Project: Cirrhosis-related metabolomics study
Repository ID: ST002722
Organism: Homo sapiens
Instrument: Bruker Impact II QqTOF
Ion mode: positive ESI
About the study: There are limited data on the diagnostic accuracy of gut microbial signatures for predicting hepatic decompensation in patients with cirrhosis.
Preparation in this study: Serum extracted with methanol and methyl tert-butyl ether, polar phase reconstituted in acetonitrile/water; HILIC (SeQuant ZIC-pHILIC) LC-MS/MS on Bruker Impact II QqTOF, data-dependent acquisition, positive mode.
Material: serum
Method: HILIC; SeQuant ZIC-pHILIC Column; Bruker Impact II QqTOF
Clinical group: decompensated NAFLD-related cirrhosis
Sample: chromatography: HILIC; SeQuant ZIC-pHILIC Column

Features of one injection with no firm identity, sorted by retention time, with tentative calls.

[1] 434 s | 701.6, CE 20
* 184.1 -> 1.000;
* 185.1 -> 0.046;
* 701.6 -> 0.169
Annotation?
The ion is C39H78N2O6P+. A better scan would help confirm this.

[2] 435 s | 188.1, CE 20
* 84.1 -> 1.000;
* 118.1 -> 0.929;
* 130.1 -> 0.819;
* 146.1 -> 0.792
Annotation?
Ion formula probably C8H14NO2S+. This spectrum alone may not be enough to confirm it.

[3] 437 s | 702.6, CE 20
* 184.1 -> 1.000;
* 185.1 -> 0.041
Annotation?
Ion formula probably C39H78N2O6P+. What was isolated is the M+1 isotope of that ion.
